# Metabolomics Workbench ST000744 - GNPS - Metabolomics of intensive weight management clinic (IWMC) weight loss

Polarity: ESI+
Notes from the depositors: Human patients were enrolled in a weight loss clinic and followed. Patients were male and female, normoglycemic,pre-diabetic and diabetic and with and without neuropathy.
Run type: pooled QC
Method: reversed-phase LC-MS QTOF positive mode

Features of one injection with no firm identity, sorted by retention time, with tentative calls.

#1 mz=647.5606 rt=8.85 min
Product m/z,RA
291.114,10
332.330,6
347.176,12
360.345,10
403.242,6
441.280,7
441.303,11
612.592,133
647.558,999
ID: Ion formula C39H76NaO5+; adduct and structure open. This ion alone may not settle the call.

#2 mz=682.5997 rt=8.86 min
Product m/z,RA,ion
300.288,7,C18H38NO2+
311.297,9,
339.297,7,
367.337,33,C27H43+
369.343,7,
383.314,88,C23H43O4+
385.347,125,
409.330,164,C25H45O4+
411.349,13,C25H47O4+
437.366,9,
439.380,9,C27H51O4+
495.450,10,
496.263,8,
497.278,14,
523.456,15,
523.485,9,
552.328,12,
553.316,9,
553.347,14,
577.518,145,C37H69O4+ loss of C4H11NO2
608.410,10,
609.396,36,
646.655,12,
664.459,8,
664.663,87,
665.464,167,
665.586,12,
680.483,10,
682.597,999,C41H80NO6+ precursor
ID: Ion formula C41H80NO6+; adduct and structure open. Likely class: Glycerolipids. This scan alone may not settle the call.

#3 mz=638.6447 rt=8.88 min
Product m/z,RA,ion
266.283,31,C18H36N+
284.289,33,
284.304,24,
302.299,20,
339.299,32,
354.377,36,
565.245,20,
602.633,26,
620.634,398,C41H82NO2+ loss of H2O
621.311,117,
638.642,999,C41H84NO3+ precursor
ID: Best ion formula, uncertain: C41H84NO3+. This ion alone may not settle the call.

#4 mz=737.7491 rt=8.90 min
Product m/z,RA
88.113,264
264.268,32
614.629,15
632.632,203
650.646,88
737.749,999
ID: By mass alone: 88.113 C5H14N+. Tentative formulas, best first: C47H97N2O3+ 0.36.

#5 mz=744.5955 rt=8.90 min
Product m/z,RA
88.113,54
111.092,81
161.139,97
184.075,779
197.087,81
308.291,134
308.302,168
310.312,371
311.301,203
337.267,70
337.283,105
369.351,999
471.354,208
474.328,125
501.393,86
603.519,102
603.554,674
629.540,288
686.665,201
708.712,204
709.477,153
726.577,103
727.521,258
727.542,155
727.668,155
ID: By mass alone: 161.139 C6H17N4O+, 111.092 C6H11N2+, 88.113 C5H14N+.

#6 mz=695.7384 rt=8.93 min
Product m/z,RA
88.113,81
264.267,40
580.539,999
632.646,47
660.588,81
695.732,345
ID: Likely inorganic or metal-containing ion.

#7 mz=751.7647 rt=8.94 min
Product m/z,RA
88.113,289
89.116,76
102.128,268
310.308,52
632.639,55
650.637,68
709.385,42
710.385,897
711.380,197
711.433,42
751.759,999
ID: By mass alone: 102.128 C6H16N+, 88.113 C5H14N+.

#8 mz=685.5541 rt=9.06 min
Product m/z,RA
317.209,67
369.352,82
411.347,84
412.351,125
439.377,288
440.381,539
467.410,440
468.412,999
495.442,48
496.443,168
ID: Ion formula C45H74NaO3+; adduct and structure open. This ion alone may not settle the call.

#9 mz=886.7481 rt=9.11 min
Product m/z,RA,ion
277.216,13,C18H29O2+
573.486,26,C37H65O4+
575.503,45,C37H67O4+
587.468,85,C37H63O5+
589.478,277,
591.501,35,C37H67O5+
599.505,107,C39H67O4+
601.520,78,C39H69O4+
613.486,59,C39H65O5+
615.500,25,C39H67O5+
851.715,23,C55H95O6+ loss of H2O + NH3
869.720,191,C55H97O7+ loss of NH3
886.746,999,C55H100NO7+ precursor
ID: Ion formula C55H100NO7+; adduct and structure open.

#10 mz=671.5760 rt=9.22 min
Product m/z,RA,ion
303.235,67,
367.332,38,
369.350,634,C27H45+
393.297,30,
636.605,137,
671.578,999,C47H75O2+ precursor
ID: Likely the lipid CE 20:5 (C47H74O2, [M+H]+). This scan alone may not settle the call.

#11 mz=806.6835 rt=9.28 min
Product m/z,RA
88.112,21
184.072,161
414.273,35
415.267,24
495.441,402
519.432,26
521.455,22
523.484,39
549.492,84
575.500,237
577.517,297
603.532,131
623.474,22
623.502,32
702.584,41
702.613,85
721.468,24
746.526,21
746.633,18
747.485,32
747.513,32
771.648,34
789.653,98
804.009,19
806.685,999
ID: Precursor loses NH3 to 789.653. By mass alone: 88.112 C5H14N+.

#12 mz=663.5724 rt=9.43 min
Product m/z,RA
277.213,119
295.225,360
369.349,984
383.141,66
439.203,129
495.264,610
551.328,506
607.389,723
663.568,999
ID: Likely formula C45H74O3 ([M+H]+, ion C45H75O3+).

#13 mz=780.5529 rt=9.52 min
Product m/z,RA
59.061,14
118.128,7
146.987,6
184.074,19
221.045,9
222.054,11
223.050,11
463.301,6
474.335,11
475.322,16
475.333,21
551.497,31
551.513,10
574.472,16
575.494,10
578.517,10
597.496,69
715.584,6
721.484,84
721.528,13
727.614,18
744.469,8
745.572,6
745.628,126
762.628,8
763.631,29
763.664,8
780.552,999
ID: Best ion formula, uncertain: C44H79NO8P+.

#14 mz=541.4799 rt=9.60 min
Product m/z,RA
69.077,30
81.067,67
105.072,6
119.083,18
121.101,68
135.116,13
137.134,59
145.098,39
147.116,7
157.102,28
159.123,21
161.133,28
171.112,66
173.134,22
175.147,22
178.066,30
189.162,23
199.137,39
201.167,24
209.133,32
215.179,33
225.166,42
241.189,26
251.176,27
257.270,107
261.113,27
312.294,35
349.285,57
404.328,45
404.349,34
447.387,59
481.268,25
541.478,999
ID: By mass alone: 161.133 C12H17+, 159.123 C6H15N4O+, 147.116 C11H15+, 135.116 C10H15+, 121.101 C9H13+.

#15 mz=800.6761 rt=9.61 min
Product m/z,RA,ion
161.132,17,C12H17+
184.072,26,
501.391,84,C32H53O4+
520.504,53,
527.406,85,C34H55O4+
562.523,28,
577.518,277,C37H69O4+
795.620,12,
795.663,16,
800.682,999,C50H90NO6+ precursor
ID: Best ion formula, uncertain: C50H90NO6+.

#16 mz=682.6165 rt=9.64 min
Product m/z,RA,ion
287.282,41,
297.243,111,C18H33O3+
369.351,999,C27H45+
496.276,44,
553.344,56,
609.409,44,
622.313,49,
647.626,130,
665.466,487,
665.566,78,
665.599,145,
665.654,71,
682.611,468,C45H80NO3+ precursor
ID: Likely the lipid CE 18:2;O (C45H76O3, [M+NH4]+). This scan alone may not settle the call.
